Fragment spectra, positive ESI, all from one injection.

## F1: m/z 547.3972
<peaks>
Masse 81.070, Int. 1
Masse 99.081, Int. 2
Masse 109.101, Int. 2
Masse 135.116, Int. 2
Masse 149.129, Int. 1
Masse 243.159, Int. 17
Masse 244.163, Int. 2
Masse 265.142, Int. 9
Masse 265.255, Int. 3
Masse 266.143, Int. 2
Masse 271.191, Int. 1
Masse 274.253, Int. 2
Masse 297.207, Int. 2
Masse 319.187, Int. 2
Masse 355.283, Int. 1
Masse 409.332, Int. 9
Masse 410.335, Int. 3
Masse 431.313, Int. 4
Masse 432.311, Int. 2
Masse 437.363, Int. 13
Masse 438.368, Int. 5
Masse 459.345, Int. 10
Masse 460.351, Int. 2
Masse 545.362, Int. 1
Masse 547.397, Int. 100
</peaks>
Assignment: Tentative composition C31H56NaO6+. Retention time: 655 s.
Assigned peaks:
547.397 C31H56NaO6+ (precursor)
437.363 C27H49O4+ (C4H7NaO2 lost)
431.313 C25H44NaO4+ (C6H12O2 lost)
355.283 C21H39O4+ (C10H17NaO2 lost)
319.187 C17H28NaO4+
265.142 C15H21O4+
243.159 C13H23O4+
135.116 C10H15+
109.101 C8H13+
99.081 C6H11O+
81.070 C6H9+

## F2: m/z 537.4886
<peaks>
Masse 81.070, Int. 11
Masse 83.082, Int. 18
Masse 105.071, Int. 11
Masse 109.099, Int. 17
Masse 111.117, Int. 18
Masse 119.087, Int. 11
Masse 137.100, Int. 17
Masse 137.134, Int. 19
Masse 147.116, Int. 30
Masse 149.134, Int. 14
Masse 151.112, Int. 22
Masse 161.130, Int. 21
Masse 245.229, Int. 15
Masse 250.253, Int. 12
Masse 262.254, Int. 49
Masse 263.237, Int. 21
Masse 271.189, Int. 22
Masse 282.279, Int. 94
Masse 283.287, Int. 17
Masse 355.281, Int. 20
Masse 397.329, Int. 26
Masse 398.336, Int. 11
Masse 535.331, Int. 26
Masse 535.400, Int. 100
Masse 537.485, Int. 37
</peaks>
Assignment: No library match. Formula: undetermined. Fragments with one fitting formula: 151.112 C10H15O+, 147.116 C11H15+, 111.117 C8H15+, 81.070 C6H9+. Retention time: 660 s.

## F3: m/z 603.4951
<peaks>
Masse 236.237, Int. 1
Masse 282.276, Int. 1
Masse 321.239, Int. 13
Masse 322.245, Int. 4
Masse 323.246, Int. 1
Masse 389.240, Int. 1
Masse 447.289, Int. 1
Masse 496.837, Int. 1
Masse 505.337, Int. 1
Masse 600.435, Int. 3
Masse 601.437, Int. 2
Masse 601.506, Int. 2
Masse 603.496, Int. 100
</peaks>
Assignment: Tentative composition C36H68NaO5+. (p = 0.58). Retention time: 661 s.
Assigned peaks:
603.496 C36H68NaO5+ (precursor)
321.239 C18H34NaO3+
Structure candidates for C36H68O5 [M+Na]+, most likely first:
12% [(Z,12R)-12-hydroxyoctadec-9-enoyl] 12-hydroxyoctadecanoate, CCCCCCC(O)CC=CCCCCCCCC(=O)OC(=O)CCCCCCCCCCC(O)CCCCCC
6% 12-[(Z,12R)-12-hydroxyoctadec-9-enoyl]oxyoctadecanoic acid, CCCCCCC(O)CC=CCCCCCCCC(=O)OC(CCCCCC)CCCCCCCCCCC(=O)O
82% none of these

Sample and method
Source given for the study: food metagenome
Mass spectrometer: maXis
Preparation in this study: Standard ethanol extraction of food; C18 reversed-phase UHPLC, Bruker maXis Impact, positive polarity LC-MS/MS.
Material: food
Method: C18 RP-UHPLC, positive polarity, maXis Impact
Extract: ethanol
Data set: GFOP - Food - Plate9 complex
Keywords: Global FoodOmics, GFOP, food, complex, metabolome, microbiome
